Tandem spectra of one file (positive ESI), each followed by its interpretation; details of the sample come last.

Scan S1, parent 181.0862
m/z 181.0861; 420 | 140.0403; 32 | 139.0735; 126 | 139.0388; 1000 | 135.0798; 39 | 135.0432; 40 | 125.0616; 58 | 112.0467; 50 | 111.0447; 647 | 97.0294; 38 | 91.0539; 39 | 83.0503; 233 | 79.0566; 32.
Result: Formula candidates: C10H13O3+, score 0.91. Top candidate: [M+H]+ of C10H12O3. Under C10H13O3+: fragments: 139.0388 C7H7O3+, 111.0447 C6H7O2+. Losses from the precursor: C3H6 to 139.0388. Retention time: 231 s.

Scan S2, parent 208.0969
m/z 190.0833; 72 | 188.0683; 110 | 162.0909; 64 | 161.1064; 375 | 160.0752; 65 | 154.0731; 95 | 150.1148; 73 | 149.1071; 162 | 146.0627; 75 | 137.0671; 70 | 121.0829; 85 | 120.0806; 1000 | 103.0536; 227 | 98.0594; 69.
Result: [M+H]+ of C11H13NO3, probably N-acetylphenylalanine, CC(=O)NC(Cc1ccccc1)C(=O)O. Class: Carboxylic acids and derivatives. Confidence 0.71. Retention time: 203 s.
Fragment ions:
98.0594 C5H8NO+
103.0536 C8H7+
120.0806 C8H10N+ phenylalanine immonium
160.0752 C10H10NO+ (CH4O2 lost)
162.0909 C10H12NO+ (CH2O2 lost)
Structure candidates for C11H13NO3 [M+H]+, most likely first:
N-acetylphenylalanine, CC(=O)NC(Cc1ccccc1)C(=O)O: 0.71
other: 0.29

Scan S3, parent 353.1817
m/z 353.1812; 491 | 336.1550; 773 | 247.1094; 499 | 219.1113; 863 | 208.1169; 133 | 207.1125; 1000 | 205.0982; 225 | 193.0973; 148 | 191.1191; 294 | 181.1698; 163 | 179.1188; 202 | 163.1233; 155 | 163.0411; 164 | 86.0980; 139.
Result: Losses from the precursor: NH3 to 336.1550. Low-mass fragments fit 163.1233 C10H15N2+. Retention time: 194 s.

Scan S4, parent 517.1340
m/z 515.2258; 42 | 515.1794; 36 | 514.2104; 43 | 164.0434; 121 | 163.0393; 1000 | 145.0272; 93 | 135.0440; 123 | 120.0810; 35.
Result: [M+H]+ of C25H24O12; probably Isochlorogenic acid A, O=C(C=Cc1ccc(O)c(O)c1)OC1CC(O)(C(=O)O)CC(OC(=O)C=Cc2ccc(O)c(O)c2)C1O or a near isomer. Class: Organooxygen compounds. This scan alone may not settle the call. Confidence 0.89. Retention time: 235 s.
Fragment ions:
135.0440 C8H7O2+
163.0393 C9H7O3+
Structure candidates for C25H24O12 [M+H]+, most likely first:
Isochlorogenic acid A, O=C(C=Cc1ccc(O)c(O)c1)OC1CC(O)(C(=O)O)CC(OC(=O)C=Cc2ccc(O)c(O)c2)C1O: 0.38
3,4-di-O-caffeoylquinic acid, O=C(C=Cc1ccc(O)c(O)c1)OC1CC(O)(C(=O)O)CC(O)C1OC(=O)C=Cc1ccc(O)c(O)c1: 0.15
Cynarin, O=C(C=Cc1ccc(O)c(O)c1)OC1CC(OC(=O)C=Cc2ccc(O)c(O)c2)(C(=O)O)CC(O)C1O: 0.12
1,4-Dicaffeoylquinic acid, O=C(C=Cc1ccc(O)c(O)c1)OC1C(O)CC(OC(=O)C=Cc2ccc(O)c(O)c2)(C(=O)O)CC1O: 0.05
other: 0.30

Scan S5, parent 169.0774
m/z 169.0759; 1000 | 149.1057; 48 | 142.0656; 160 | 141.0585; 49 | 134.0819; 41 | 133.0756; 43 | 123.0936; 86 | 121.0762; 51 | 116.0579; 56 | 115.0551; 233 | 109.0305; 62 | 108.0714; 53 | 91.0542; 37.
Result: C11H9N2+; most likely C11H8N2 as [M+H]+. No structure assigned. Retention time: 180 s.

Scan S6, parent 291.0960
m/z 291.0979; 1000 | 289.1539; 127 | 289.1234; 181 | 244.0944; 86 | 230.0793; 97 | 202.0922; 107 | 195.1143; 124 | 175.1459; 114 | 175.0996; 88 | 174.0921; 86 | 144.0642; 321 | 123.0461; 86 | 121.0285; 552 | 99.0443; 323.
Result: Low-mass fragments fit 99.0443 C5H7O2+. Retention time: 29 s.

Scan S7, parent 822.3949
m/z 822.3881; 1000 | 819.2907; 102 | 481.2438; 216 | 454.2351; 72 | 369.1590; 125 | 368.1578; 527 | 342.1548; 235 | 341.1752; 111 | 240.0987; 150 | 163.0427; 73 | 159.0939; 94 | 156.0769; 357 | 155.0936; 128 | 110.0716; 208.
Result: Low-mass fragments fit 156.0769 C6H10N3O2+, 110.0716 C5H8N3+. Often a marker: 110.0716 (histidine immonium); isomers are possible. Retention time: 222 s.

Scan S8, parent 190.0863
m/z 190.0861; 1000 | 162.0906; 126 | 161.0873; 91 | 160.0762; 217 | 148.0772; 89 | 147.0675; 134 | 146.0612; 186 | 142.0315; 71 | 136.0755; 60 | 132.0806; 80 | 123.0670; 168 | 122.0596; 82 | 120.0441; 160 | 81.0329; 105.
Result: Best ion formula, uncertain: C11H12NO2+. The call may need more than this one scan. Confidence 0.79. Retention time: 58 s.
Fragment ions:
81.0329 C5H5O+
120.0441 C7H6NO+ (C4H6O lost)
122.0596 C7H8NO+ (C4H4O lost)
132.0806 C9H10N+ (C2H2O2 lost)
136.0755 C8H10NO+ (C3H2O lost)
147.0675 C9H9NO+•
160.0762 C10H10NO+ (CH2O lost)
162.0906 C10H12NO+ (CO lost)
190.0861 C11H12NO2+ precursor

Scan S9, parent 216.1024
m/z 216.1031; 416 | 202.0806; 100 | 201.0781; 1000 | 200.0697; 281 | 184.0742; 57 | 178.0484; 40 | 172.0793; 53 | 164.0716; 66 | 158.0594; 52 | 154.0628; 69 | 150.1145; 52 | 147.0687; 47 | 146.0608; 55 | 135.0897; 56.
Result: Formula candidates: C13H14NO2+, score 0.13. Retention time: 56 s.

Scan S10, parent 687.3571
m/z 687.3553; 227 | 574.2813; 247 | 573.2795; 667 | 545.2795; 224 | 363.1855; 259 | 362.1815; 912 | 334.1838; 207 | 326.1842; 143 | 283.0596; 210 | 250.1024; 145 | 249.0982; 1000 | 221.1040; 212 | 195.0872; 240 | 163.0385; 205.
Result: C31H47N10O8+; most likely C31H46N10O8 as [M+H]+. No structure assigned. Class: Polypeptides. Confidence 0.77. Retention time: 197 s.
Fragment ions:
163.0385 C9H7O3+
221.1040 C10H13N4O2+
249.0982 C11H13N4O3+
283.0596 C16H11O5+
326.1842 C15H20N9+
334.1838 C11H24N7O5+
545.2795 C20H37N10O8+
573.2795 C26H37N8O7+
687.3553 C31H47N10O8+ precursor

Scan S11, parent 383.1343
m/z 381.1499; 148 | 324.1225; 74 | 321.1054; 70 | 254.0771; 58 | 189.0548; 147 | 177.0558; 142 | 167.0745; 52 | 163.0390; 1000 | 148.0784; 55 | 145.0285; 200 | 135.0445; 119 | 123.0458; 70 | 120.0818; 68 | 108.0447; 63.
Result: Best ion formula, uncertain: C18H23O9+. Confidence 0.58. Retention time: 214 s.
Fragment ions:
135.0445 C8H7O2+
145.0285 C9H5O2+
163.0390 C9H7O3+
177.0558 C10H9O3+
189.0548 C11H9O3+
Structure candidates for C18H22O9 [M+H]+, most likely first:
Ethyl chlorogenate, CCOC(=O)C1(O)CC(O)C(O)C(OC(=O)C=Cc2ccc(O)c(O)c2)C1: 0.30
CCOC(=O)OC1(OC(=O)C=Cc2ccc(O)c(O)c2)CCC(O)(O)CC1: 0.04
other: 0.66

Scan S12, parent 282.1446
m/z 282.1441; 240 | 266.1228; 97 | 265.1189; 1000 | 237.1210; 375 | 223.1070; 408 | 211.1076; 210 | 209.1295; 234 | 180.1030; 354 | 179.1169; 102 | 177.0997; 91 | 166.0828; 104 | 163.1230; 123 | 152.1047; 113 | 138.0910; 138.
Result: Best ion formula, uncertain: C13H20N3O4+. Confidence 0.82. Retention time: 135 s.
Fragment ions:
138.0910 C8H12NO+
163.1230 C10H15N2+
166.0828 C4H12N3O4+
180.1030 C10H14NO2+
209.1295 C11H17N2O2+ (C2H3NO2 lost)
211.1076 C10H15N2O3+ (C3H5NO lost)
223.1070 C11H15N2O3+ (C2H5NO lost)
265.1189 C13H17N2O4+ (NH3 lost)
282.1441 C13H20N3O4+ precursor

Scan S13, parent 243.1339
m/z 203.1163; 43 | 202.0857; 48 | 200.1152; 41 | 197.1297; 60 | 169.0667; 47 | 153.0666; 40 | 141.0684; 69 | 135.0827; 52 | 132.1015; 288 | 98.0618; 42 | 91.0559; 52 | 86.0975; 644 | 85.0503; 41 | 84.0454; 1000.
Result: Best ion formula, uncertain: C11H19N2O4+. The call may need more than this one scan. Confidence 0.58. Retention time: 174 s.
Fragment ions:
84.0454 C4H6NO+
132.1015 C6H14NO2+

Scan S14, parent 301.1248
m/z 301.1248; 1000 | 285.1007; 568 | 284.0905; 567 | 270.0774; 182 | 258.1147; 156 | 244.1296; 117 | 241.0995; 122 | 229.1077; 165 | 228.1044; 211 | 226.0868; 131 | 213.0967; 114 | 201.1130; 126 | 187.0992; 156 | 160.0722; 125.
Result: No confident match or formula. Retention time: 184 s.

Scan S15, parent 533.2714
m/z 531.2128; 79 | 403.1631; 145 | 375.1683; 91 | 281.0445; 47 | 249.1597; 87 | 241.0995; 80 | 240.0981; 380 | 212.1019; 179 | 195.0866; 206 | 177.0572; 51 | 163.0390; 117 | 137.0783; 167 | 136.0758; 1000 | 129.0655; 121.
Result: Best ion formula, uncertain: C25H37N6O7+. Confidence 0.66. Retention time: 200 s.
Fragment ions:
129.0655 C5H9N2O2+
136.0758 C8H10NO+
163.0390 C9H7O3+
195.0866 C7H15O6+
212.1019 C7H12N6O2+•
240.0981 C10H14N3O4+
249.1597 C14H21N2O2+
281.0445 C16H9O5+

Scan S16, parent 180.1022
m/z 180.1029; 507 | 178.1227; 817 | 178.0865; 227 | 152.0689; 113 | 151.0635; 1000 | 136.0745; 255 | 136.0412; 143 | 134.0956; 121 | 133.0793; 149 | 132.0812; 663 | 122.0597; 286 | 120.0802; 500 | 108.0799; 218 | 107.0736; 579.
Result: Best ion formula, uncertain: C10H14NO2+. The call may need more than this one scan. Confidence 0.71. Retention time: 28 s.
Fragment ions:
107.0736 C7H9N+•
120.0802 C8H10N+ (C2H4O2 lost)
122.0597 C7H8NO+ (C3H6O lost)
132.0812 C9H10N+ (CH4O2 lost)
151.0635 C8H9NO2+•
180.1029 C10H14NO2+ precursor
Structure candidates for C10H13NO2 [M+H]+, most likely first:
6-methyl-2-propylpyridine-3-carboxylic acid, CCCc1nc(C)ccc1C(=O)O: 0.24
other: 0.76

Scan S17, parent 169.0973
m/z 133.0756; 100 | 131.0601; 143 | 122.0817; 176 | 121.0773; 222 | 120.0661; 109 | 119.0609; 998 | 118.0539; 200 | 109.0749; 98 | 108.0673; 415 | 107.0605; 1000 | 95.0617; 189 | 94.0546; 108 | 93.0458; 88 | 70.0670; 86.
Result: C8H13N2O2+; most likely C8H12N2O2 as [M+H]+. No structure assigned. This scan alone may not settle the call. Confidence 0.82. Retention time: 31 s.
Fragment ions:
107.0605 C6H7N2+ (C2H6O2 lost)
119.0609 C7H7N2+ (CH6O2 lost)
133.0756 C8H9N2+ (2 H2O lost)

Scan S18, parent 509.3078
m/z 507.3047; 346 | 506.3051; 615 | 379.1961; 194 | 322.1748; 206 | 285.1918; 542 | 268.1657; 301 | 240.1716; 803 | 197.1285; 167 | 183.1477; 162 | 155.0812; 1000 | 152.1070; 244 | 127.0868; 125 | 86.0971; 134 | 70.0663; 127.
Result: Low-mass fragments fit 155.0812 C7H11N2O2+, 152.1070 C9H14NO+, 127.0868 C6H11N2O+. Retention time: 246 s.

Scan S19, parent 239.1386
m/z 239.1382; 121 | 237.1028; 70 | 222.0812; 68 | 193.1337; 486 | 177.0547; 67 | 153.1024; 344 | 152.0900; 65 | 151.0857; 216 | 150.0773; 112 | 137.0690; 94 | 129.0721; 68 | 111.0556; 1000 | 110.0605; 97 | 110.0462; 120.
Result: Formula candidates: C12H19N2O3+, score 0.39. Losses from the precursor: CH2O2 to 193.1337. Low-mass fragments fit 153.1024 C8H13N2O+, 111.0556 C5H7N2O+, 110.0605 C6H8NO+. Retention time: 235 s.

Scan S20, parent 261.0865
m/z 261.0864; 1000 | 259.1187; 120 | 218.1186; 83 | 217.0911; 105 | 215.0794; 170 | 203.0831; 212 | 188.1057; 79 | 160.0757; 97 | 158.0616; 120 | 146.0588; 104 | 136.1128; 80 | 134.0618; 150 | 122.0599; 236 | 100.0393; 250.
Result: Low-mass fragments fit 122.0599 C7H8NO+, 100.0393 C4H6NO2+. Retention time: 208 s.

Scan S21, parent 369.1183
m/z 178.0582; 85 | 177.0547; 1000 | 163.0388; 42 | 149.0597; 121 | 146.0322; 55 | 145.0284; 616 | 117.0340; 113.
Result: [M+H]+ of C17H20O9; best candidate, uncertain: 3-O-Feruloylquinic acid, COc1cc(C=CC(=O)OC2CC(O)(C(=O)O)CC(O)C2O)ccc1O. Class: Organooxygen compounds. Confidence 0.53. Retention time: 203 s.
Fragment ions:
117.0340 C8H5O+
145.0284 C9H5O2+
149.0597 C9H9O2+
163.0388 C9H7O3+
177.0547 C10H9O3+
Structure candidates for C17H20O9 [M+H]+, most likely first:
3-O-Feruloylquinic acid, COc1cc(C=CC(=O)OC2CC(O)(C(=O)O)CC(O)C2O)ccc1O: 0.53
COc1ccc(C=CC(=O)OC2CC(O)(C(=O)O)CC(O)C2O)cc1O: 0.08
4-Feruloylquinic acid, COc1cc(C=CC(=O)OC2C(O)CC(O)(C(=O)O)CC2O)ccc1O: 0.04
other: 0.35

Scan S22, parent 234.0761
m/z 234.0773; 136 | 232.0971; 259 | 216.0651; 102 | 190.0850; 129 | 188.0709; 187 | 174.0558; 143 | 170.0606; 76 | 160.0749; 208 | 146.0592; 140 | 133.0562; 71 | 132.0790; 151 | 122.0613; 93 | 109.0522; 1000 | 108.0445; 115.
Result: Best ion formula, uncertain: C12H12NO4+. Confidence 0.51. Retention time: 67 s.
Fragment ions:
108.0445 C6H6NO+
109.0522 C6H7NO+•
146.0592 C9H8NO+ (C3H4O3 lost)
160.0749 C10H10NO+ (C2H2O3 lost)
170.0606 C11H8NO+ (CH2O2 + H2O lost)
174.0558 C10H8NO2+ (C2H4O2 lost)
188.0709 C11H10NO2+ (CH2O2 lost)
216.0651 C12H10NO3+ (H2O lost)
234.0773 C12H12NO4+ precursor

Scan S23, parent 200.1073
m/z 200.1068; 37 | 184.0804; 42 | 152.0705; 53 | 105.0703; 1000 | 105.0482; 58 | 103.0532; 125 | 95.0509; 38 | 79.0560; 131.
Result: Best ion formula, uncertain: C13H14NO+. The call may need more than this one scan. Confidence 0.84. Retention time: 156 s.
Fragment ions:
105.0703 C8H9+ (C5H5NO lost)
200.1068 C13H14NO+ precursor

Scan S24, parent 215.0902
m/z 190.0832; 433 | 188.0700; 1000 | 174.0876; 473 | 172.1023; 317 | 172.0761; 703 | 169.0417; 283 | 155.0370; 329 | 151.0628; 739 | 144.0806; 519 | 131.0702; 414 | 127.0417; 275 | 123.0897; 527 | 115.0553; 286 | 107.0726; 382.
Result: Low-mass fragments fit 174.0876 C6H12N3O3+, 131.0702 C6H11O3+. Retention time: 34 s.

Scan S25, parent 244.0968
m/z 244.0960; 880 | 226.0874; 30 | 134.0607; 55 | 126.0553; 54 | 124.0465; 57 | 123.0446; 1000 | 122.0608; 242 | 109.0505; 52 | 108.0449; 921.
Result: C14H14NO3+; most likely C14H13NO3 as [M+H]+. No structure assigned. Confidence 0.81. Retention time: 36 s.
Fragment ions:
108.0449 C6H6NO+
122.0608 C7H8NO+
123.0446 C7H7O2+
126.0553 C6H8NO2+
134.0607 C8H8NO+
244.0960 C14H14NO3+ precursor

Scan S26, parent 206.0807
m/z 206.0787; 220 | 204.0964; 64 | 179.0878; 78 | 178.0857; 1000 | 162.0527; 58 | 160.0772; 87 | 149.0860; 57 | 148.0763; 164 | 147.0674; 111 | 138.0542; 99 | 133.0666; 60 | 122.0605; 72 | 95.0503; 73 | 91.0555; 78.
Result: Best ion formula, uncertain: C11H12NO3+. The call may need more than this one scan. Confidence 0.73. Retention time: 195 s.
Fragment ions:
122.0605 C7H8NO+ (C4H4O2 lost)
138.0542 C7H8NO2+ (C4H4O lost)
147.0674 C9H9NO+•
148.0763 C9H10NO+ (C2H2O2 lost)
178.0857 C10H12NO2+ (CO lost)

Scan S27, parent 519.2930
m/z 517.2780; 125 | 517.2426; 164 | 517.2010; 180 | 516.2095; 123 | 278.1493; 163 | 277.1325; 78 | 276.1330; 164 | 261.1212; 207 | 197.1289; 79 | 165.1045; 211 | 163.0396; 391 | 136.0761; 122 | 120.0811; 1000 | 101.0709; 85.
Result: Best ion formula, uncertain: C25H39N6O6+. Confidence 0.77. Retention time: 250 s.
Fragment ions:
101.0709 C4H9N2O+
120.0811 C8H10N+
136.0761 C8H10NO+
163.0396 C9H7O3+
197.1289 C10H17N2O2+
276.1330 C12H16N6O2+•
278.1493 C14H20N3O3+

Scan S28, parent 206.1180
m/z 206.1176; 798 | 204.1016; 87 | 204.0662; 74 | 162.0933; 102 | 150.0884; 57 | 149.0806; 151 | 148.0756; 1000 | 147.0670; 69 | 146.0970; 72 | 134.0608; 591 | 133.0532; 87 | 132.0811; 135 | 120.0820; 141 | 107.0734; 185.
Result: C12H16NO2+; most likely C12H15NO2 as [M+H]+. No structure assigned. Confidence 0.78. Retention time: 45 s.
Fragment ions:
107.0734 C7H9N+•
132.0811 C9H10N+ (C3H6O2 lost)
134.0608 C8H8NO+ (C4H8O lost)
146.0970 C10H12N+ (C2H4O2 lost)
148.0756 C9H10NO+ (C3H6O lost)
206.1176 C12H16NO2+ precursor

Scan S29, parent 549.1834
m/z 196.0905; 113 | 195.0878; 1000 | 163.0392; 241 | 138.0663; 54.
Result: Formula candidates: C25H33N4O6S2+, score 0.09. Low-mass fragments fit 138.0663 C6H8N3O+. Retention time: 125 s.

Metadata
Source given for the study: food metagenome
Acquired on: maXis
Preparation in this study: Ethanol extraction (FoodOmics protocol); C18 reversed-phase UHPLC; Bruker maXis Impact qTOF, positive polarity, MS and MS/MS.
Material: coffee
Extract: ethanol
Method: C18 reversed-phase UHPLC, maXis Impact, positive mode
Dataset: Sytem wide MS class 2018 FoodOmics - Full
